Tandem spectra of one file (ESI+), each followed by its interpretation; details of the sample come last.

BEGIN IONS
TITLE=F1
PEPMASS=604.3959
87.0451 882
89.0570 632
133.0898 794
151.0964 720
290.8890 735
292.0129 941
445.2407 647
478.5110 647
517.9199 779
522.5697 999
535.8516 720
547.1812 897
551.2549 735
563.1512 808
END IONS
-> Best ion formula, uncertain: C27H58NO13+. This spectrum alone may not be enough to confirm it. Some main peaks are unassigned, so the spectrum may be mixed. Eluted at 218 s.

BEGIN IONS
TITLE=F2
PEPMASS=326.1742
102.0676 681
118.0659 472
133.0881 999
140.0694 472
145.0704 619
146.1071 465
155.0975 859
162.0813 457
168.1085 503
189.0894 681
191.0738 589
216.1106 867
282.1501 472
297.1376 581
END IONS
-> Best ion formula, uncertain: C15H24N3O5+. This spectrum alone may not be enough to confirm it. Eluted at 198 s.

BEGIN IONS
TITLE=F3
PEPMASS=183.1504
85.0637 65 C5H9O+
100.0726 64
125.0625 60
125.9493 57
141.9530 96
143.0414 44
156.1383 999 C9H18NO+
157.1420 71
159.9715 65
160.9252 80
162.0094 58
165.8596 67
177.0036 64
183.1495 589 C10H19N2O+ (precursor)
END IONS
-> C10H19N2O+; most likely C10H18N2O as [M+H]+. No structure assigned. This scan alone may not settle the call. Estimated probability 0.93. Eluted at 202 s.

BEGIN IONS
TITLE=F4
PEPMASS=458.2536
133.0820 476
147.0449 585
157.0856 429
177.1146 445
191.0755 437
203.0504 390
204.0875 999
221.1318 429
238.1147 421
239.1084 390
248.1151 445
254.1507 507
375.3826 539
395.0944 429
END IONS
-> Not annotated. Eluted at 216 s.

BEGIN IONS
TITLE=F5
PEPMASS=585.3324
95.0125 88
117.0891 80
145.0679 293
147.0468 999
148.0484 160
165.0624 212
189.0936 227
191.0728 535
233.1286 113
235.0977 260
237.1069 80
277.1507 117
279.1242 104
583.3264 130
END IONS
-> Fragments with one fitting formula: 95.0125 C5H3O2+. Eluted at 193 s.

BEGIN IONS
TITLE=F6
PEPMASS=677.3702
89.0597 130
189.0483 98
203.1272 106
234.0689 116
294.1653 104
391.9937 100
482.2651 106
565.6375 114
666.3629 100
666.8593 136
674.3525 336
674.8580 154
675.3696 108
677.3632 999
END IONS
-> Fragments with one fitting formula: 89.0597 C4H9O2+. Often a marker: 89.0597 (polyethylene glycol unit); isomers are possible. Eluted at 212 s.

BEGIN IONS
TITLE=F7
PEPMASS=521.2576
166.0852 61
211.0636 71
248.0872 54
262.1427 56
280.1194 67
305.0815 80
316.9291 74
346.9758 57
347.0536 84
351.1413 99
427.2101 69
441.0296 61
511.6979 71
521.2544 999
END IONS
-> Ranked ion formulas (unconfirmed): C27H38KN4O4+, score 0.49. Eluted at 165 s.

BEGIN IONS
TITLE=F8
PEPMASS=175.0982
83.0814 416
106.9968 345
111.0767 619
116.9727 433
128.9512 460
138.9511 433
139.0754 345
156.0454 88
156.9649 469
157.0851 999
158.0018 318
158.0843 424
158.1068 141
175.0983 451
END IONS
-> C8H15O4+; most likely C8H14O4 as [M+H]+. No structure assigned. Some main peaks are unassigned, so the spectrum may be mixed. Eluted at 167 s.

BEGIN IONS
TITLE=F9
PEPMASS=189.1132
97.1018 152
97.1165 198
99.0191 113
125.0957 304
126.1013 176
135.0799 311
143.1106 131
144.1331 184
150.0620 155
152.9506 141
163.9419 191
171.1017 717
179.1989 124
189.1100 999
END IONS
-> Neutral losses: H2O to 171.1017, 3 H2O to 135.0799, CH2O2 + H2O to 125.0957. Ranked ion formulas (unconfirmed): C9H17O4+, score 0.90. If right, neutral C9H16O4, [M+H]+. If C9H17O4+: fragments: 171.1017 C9H15O3+, 135.0799 C9H11O+, 125.0957 C8H13O+, 97.1018 C7H13+. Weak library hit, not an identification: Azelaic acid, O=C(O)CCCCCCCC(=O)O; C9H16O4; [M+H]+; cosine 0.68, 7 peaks. Eluted at 193 s.

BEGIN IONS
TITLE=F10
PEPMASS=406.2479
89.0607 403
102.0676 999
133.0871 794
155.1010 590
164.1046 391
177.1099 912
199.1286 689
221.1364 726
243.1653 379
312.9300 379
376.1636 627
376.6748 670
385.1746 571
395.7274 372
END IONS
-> Fragments with one fitting formula: 89.0607 C4H9O2+. Often a marker: 89.0607 (polyethylene glycol unit); isomers are possible. Eluted at 201 s.

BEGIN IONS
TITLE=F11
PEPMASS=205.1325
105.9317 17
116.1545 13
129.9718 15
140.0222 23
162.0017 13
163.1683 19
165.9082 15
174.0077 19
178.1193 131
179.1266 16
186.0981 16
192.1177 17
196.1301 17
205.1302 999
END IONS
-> Best ion formula, uncertain: C10H18N2NaO+. This scan alone may not settle the call. Eluted at 205 s.

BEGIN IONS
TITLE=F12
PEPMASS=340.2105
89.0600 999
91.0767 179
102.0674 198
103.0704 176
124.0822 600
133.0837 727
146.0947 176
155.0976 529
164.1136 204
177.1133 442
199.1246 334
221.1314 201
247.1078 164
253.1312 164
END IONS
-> Fragments with one fitting formula: 89.0600 C4H9O2+. Often a marker: 89.0600 (polyethylene glycol unit); isomers are possible. Eluted at 191 s.

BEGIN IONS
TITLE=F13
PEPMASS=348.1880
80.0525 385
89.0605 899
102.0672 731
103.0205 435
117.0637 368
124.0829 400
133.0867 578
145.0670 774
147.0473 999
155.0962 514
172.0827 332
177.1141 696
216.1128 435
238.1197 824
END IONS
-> Fragments with one fitting formula: 133.0867 C6H13O3+, 89.0605 C4H9O2+. Often a marker: 133.0867 (polyethylene glycol unit), 89.0605 (polyethylene glycol unit); isomers are possible. Eluted at 200 s.

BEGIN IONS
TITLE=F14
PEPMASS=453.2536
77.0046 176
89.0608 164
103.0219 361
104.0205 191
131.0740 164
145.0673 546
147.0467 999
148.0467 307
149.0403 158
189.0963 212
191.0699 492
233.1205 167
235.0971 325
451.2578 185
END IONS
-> Fragments with one fitting formula: 89.0608 C4H9O2+. Often a marker: 89.0608 (polyethylene glycol unit); isomers are possible. Eluted at 180 s.

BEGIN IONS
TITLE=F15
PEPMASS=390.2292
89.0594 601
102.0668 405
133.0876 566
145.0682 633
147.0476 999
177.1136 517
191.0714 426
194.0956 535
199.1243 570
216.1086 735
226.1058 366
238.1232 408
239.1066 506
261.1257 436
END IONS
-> Fragments with one fitting formula: 89.0594 C4H9O2+. Often a marker: 89.0594 (polyethylene glycol unit); isomers are possible. Eluted at 207 s.

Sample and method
Organism: Homo sapiens
Instrument: maXis
Material: hand skin swab
Method: C18 reverse phase, ESI positive, maXis
Clinical group: healthy
Extract: ethanol-water (1:1)
Data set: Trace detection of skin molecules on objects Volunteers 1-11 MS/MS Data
Keywords: proteomics
